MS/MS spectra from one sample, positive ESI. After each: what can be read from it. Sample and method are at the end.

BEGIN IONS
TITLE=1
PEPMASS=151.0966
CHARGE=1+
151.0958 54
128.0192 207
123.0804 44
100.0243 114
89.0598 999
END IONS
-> [M+H]+ of C6H14O4; best candidate, uncertain: Triethylene glycol, OCCOCCOCCO. RT = 0.4 min.
Possible structures for C6H14O4 [M+H]+ (probability): Triethylene glycol, OCCOCCOCCO: 0.68; none of these: 0.32
Peak assignments: 89.0598: C4H9O2+; 151.0958: precursor

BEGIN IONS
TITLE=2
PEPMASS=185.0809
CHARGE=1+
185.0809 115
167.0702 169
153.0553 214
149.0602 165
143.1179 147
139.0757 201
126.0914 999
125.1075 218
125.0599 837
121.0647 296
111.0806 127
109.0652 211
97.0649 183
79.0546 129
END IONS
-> The ion is C9H13O4+. RT = 0.8 min.
Peak assignments: 79.0546: C6H7+; 97.0649: C6H9O+; 109.0652: C7H9O+; 111.0806: C7H11O+; 121.0647: C8H9O+; 125.0599: C7H9O2+; 139.0757: C8H11O2+; 149.0602: C9H9O2+; 153.0553: C8H9O3+; 167.0702: C9H11O3+; 185.0809: precursor

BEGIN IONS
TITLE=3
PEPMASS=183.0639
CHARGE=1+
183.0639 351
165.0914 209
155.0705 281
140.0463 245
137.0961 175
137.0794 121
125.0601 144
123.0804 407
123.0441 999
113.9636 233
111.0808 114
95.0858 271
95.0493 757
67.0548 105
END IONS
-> Small ions: 155.0705 C8H11O3+, 125.0601 C7H9O2+, 123.0804 C8H11O+, 123.0441 C7H7O2+, 111.0808 C7H11O+, 95.0858 C7H11+, 95.0493 C6H7O+, 67.0548 C5H7+. RT = 0.4 min

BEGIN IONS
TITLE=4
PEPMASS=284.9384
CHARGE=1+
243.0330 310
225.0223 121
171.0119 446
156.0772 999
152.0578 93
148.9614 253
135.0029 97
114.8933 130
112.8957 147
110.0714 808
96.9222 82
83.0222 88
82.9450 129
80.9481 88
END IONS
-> No annotation. RT = 0.2 min

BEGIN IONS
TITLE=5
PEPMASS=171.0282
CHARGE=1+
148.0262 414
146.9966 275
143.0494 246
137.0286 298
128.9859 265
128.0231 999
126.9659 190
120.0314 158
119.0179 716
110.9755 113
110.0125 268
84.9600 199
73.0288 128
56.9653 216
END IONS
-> Mass differences fit HNCO to 128.0231. Small ions: 73.0288 C3H5O2+. RT = 0.3 min

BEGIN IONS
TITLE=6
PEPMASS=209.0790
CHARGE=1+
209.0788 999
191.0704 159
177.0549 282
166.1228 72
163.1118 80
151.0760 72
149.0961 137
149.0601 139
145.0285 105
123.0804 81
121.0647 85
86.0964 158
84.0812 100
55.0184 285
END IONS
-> Small ions: 149.0961 C10H13O+, 123.0804 C8H11O+, 121.0647 C8H9O+. RT = 0.9 min

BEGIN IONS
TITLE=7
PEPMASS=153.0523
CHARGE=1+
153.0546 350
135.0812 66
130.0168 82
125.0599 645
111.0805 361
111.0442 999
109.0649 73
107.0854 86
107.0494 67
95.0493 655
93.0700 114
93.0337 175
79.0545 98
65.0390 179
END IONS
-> Small ions: 111.0442 C6H7O2+. RT = 0.5 min

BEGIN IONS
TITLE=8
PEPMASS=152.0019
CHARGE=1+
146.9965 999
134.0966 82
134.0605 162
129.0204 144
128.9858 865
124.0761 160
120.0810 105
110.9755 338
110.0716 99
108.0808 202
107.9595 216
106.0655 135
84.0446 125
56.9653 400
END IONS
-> No confident match or formula. RT = 0.4 min

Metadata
Species: Homo sapiens
Instrument: Q Exactive
Run details: material: skin swab
Data set: Pharm vs Control Skin study
